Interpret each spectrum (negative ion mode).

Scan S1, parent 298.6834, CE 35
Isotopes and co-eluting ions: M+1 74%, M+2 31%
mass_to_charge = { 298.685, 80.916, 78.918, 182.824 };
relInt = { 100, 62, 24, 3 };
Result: Likely inorganic or metal-containing ion. Eluted at 536 s.

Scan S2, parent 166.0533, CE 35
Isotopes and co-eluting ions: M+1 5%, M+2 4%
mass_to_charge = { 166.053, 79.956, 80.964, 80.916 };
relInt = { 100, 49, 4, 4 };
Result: Likely inorganic or metal-containing ion. Eluted at 542 s.

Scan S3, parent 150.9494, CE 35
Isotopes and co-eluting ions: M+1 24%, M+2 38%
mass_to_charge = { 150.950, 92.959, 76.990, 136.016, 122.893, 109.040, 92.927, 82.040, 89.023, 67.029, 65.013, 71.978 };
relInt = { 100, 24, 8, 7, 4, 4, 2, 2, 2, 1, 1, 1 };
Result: Likely inorganic or metal-containing ion. Eluted at 576 s.

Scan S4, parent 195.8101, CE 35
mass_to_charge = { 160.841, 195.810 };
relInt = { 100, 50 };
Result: Likely inorganic or metal-containing ion. This scan alone may not settle the call. Eluted at 577 s.

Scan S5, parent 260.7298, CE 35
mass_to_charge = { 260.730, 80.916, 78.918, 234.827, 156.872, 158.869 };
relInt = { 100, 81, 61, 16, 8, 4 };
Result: Likely inorganic or metal-containing ion. Eluted at 579 s.

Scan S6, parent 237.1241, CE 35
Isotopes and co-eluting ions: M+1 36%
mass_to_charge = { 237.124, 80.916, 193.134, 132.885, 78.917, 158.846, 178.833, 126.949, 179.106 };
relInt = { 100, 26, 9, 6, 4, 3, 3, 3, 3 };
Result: Likely inorganic or metal-containing ion. This scan alone may not settle the call. Eluted at 585 s.

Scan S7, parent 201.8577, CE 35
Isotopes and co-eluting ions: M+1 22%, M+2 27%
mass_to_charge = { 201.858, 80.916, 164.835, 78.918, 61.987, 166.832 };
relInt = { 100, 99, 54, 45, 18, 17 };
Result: Likely inorganic or metal-containing ion. Eluted at 594 s.

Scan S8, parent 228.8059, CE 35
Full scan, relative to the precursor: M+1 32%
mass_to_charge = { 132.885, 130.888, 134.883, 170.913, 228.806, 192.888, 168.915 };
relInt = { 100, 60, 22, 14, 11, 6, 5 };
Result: Likely inorganic or metal-containing ion. Eluted at 611 s.

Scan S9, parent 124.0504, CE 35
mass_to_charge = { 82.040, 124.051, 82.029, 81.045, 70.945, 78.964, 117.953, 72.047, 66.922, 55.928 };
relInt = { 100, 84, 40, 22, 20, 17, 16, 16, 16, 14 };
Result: Mass differences fit C2H2O to 82.040. The spectrum may be mixed. Eluted at 612 s.

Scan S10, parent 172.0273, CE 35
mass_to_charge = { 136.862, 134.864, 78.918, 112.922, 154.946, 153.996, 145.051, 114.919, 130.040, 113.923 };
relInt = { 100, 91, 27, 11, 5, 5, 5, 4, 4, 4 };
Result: Likely inorganic or metal-containing ion. The spectrum may be mixed. Eluted at 623 s.

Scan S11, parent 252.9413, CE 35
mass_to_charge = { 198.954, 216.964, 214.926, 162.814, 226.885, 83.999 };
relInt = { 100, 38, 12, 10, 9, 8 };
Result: Likely inorganic or metal-containing ion. This scan alone may not settle the call. Eluted at 625 s.

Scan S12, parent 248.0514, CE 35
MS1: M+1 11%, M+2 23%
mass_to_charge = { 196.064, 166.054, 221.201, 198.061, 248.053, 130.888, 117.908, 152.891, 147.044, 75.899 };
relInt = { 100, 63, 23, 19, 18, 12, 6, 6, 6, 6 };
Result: Likely inorganic or metal-containing ion. This scan alone may not settle the call. Eluted at 630 s.

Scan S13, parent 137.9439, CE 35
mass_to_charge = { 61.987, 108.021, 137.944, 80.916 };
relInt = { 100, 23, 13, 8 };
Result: Likely inorganic or metal-containing ion. The spectrum may be mixed. Eluted at 631 s.

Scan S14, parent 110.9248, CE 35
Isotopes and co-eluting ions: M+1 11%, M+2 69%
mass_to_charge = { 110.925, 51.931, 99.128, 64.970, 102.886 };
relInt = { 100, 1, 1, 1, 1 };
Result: Likely inorganic or metal-containing ion. Eluted at 632 s.

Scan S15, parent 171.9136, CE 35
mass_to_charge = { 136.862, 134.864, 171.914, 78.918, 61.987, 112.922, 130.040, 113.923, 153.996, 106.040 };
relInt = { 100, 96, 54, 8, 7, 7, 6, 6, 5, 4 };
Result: Likely inorganic or metal-containing ion. The spectrum may be mixed. Eluted at 634 s.

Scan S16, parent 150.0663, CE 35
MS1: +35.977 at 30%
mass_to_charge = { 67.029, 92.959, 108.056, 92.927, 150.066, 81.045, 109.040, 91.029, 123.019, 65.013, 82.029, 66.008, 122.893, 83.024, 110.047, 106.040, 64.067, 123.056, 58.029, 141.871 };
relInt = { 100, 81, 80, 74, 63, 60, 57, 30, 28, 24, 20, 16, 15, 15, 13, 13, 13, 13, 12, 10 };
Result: Mass differences fit HCN to 123.056, C2H2O to 108.056, C3H2O3 to 64.067. Eluted at 642 s.

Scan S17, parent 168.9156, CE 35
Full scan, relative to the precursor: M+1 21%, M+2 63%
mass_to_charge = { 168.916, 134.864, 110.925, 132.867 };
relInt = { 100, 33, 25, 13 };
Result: Likely inorganic or metal-containing ion. Eluted at 645 s.

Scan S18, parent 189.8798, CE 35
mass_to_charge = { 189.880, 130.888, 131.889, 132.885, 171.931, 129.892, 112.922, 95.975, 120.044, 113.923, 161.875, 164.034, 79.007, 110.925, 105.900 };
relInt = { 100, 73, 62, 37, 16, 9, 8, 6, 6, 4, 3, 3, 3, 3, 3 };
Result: Likely inorganic or metal-containing ion. Eluted at 647 s.

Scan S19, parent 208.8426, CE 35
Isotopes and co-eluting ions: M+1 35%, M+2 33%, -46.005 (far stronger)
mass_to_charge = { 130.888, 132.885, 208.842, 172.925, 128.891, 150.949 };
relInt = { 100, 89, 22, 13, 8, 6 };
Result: Likely inorganic or metal-containing ion. Eluted at 648 s.

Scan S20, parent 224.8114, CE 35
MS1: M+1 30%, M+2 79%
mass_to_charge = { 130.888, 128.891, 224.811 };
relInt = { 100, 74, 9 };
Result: Likely inorganic or metal-containing ion. Eluted at 655 s.

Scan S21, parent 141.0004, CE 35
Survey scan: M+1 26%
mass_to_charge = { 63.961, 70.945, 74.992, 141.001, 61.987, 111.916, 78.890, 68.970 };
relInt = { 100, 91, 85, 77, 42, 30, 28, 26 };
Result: Likely inorganic or metal-containing ion. Eluted at 658 s.

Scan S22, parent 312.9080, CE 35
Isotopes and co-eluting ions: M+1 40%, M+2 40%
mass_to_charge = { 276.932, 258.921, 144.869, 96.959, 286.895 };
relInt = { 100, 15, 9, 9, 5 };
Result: Likely inorganic or metal-containing ion. Eluted at 658 s.

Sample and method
Mass spectrometer: Q Exactive
Study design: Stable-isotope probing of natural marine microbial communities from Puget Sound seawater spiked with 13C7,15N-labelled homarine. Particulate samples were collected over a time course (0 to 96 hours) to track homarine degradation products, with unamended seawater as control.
Sample metadata: run type: blank; method: HILIC negative mode DDA
Dataset: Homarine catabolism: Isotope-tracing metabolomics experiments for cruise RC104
